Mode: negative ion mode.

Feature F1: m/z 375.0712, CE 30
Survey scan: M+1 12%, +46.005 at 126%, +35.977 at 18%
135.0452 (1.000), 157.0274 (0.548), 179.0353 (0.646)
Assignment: Likely Chlorogenic Acid, O=C(C=Cc1ccc(O)c(O)c1)OC1CC(O)(C(=O)O)CC(O)C1O (C16H18O9, [M+Na-2H]-). This ion alone may not settle the call. RT = 183 s.
Peak formulas, by exact mass: 179.0353: C9H7O4- caffeate | 157.0274: C8H6NaO2- | 135.0452: C8H7O2-

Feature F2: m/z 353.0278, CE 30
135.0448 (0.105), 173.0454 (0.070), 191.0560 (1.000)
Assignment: Candidate ion formulas, none certain: C11H14O11P- (score 0.60, explains 95%). The first would be C11H15O11P as [M-H]-. Assuming C11H14O11P-: fragments: 191.0560 C7H11O6-, 173.0454 C7H9O5-, 135.0448 C8H7O2-. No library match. The spectrum may be mixed. RT = 185 s

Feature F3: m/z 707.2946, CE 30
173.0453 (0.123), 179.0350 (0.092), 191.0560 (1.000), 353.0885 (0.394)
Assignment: Candidate ion formulas, none certain: C35H47O15- (score 0.68, explains 96%). The first would be C35H48O15 as [M-H]-. Assuming C35H47O15-: fragment formulas: 353.0885 C16H17O9-, 191.0560 C7H11O6-, 179.0350 C9H7O4-, 173.0453 C7H9O5-. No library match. The spectrum may be mixed. RT = 185 s

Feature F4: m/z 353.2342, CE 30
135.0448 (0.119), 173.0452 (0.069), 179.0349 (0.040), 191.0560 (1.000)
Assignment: The ion is C20H33O5-. Much of the strong signal is not assigned to this ion. The spectrum may be mixed. RT = 187 s

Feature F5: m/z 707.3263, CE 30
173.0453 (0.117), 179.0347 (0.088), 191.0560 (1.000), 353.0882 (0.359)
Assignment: Fragments with one fitting formula: 173.0453 C7H9O5-. Candidate ion formulas, none certain: C31H51N2O16- (score 0.37, explains 96%). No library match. The spectrum may be mixed. RT = 187 s

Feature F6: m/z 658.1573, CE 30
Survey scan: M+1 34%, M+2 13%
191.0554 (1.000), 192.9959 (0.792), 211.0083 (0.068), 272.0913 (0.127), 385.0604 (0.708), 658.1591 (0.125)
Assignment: Best ion formula, uncertain: C26H32N3O15S-. RT = 189 s.
Possible structures for C26H33N3O15S [M-H]- (probability): NC(CCC(=O)NC(CSc1cc(C=CC(=O)OC2CC(O)(C(=O)O)CC(O)C2O)cc(O)c1O)C(=O)NCC(=O)O)C(=O)O (in silico) (10%) | NC(CCC(=O)NC(CSc1c(C=CC(=O)OC2CC(O)(C(=O)O)CC(O)C2O)ccc(O)c1O)C(=O)NCC(=O)O)C(=O)O (in silico) (6%) | other (84%)
Peak formulas, by exact mass: 658.1591: precursor | 211.0083: C5H7O9- | 192.9959: C9H5O3S- | 191.0554: C7H11O6-

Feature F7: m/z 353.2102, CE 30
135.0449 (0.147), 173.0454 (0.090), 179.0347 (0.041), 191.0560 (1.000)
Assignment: Candidate ion formulas, none certain: C16H34O6P- (score 0.87, explains 95%). The first would be C16H35O6P as [M-H]-. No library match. The spectrum may be mixed. RT = 192 s

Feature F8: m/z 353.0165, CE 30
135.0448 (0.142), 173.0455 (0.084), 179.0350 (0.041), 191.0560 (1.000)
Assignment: Candidate ion formulas, none certain: C15H13O6S2- (score 0.92, explains 96%). The first would be C15H14O6S2 as [M-H]-. Assuming C15H13O6S2-: main product ions: 179.0350 C9H7O4-, 135.0448 C8H7O2-. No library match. The spectrum may be mixed. RT = 193 s

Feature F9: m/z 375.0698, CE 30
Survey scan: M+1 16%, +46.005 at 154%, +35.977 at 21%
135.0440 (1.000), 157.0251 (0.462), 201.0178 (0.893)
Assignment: The ion is C16H16NaO9-. This ion alone may not settle the call. RT = 195 s

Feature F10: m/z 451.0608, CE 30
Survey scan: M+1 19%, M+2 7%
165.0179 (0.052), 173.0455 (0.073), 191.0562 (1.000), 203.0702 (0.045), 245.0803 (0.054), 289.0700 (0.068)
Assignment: Candidate ion formulas, none certain: C14H19N4O9S2- (score 0.72, explains 100%). The first would be C14H20N4O9S2 as [M-H]-. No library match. RT = 195 s

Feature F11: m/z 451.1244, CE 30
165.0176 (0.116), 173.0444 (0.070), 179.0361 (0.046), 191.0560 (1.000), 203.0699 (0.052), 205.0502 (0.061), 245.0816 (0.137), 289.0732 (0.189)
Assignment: Tentatively Catechin-5-O-glucoside, OCC1OC(Oc2cc(O)cc3c2CC(O)C(c2ccc(O)c(O)c2)O3)C(O)C(O)C1O or a related isomer (C21H24O11, [M-H]-). The spectrum may be mixed. RT = 197 s.
Possible structures for C21H24O11 [M-H]- (probability): Catechin 7-O-glucopyranoside, OCC1OC(Oc2cc(O)c3c(c2)OC(c2ccc(O)c(O)c2)C(O)C3)C(O)C(O)C1O (22%) | Catechin-5-O-glucoside, OCC1OC(Oc2cc(O)cc3c2CC(O)C(c2ccc(O)c(O)c2)O3)C(O)C(O)C1O (10%) | Catechin 3-O-glucose, OCC1OC(OC2Cc3c(O)cc(O)cc3OC2c2ccc(O)c(O)c2)C(O)C(O)C1O (3%) | Catechin 3'-glucoside, OCC1OC(Oc2cc(C3Oc4cc(O)cc(O)c4CC3O)ccc2O)C(O)C(O)C1O (3%) | other (62%)
Peak formulas, by exact mass: 245.0816: C14H13O4- | 205.0502: C11H9O4- | 191.0560: C7H11O6- | 173.0444: C7H9O5-

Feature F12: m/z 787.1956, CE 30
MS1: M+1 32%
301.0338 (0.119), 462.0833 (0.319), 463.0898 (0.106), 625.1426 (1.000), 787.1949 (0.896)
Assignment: C33H39O22-; most likely C33H40O22 as [M-H]-. No structure assigned. RT = 197 s

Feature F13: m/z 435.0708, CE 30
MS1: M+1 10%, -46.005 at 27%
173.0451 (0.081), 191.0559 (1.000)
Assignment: Best ion formula, uncertain: C17H20ClO11-. This ion alone may not settle the call. RT = 198 s.
Peak formulas, by exact mass: 191.0559: C7H11O6- | 173.0451: C7H9O5-

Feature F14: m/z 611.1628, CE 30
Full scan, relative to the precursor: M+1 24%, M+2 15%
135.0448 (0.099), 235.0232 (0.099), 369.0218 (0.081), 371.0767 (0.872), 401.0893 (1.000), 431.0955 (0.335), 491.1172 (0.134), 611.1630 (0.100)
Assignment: C27H31O16-; most likely C27H32O16 as [M-H]-. No structure assigned. RT = 200 s

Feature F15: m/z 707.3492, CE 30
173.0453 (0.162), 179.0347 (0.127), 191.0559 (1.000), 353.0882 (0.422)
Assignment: Fragments with one fitting formula: 173.0453 C7H9O5-. Candidate ion formulas, none certain: C37H55O11S- (score 0.10, explains 91%). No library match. The spectrum may be mixed. RT = 200 s

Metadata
Sample origin: Ipomoea batatas
Instrument: Shimadzu LCMS-9030
Study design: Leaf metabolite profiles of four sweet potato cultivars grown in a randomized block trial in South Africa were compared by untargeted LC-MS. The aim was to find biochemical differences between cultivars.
Strain: Bellevue
Method: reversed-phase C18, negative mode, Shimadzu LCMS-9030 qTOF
Material: leaves
Extract: 80% methanol
Data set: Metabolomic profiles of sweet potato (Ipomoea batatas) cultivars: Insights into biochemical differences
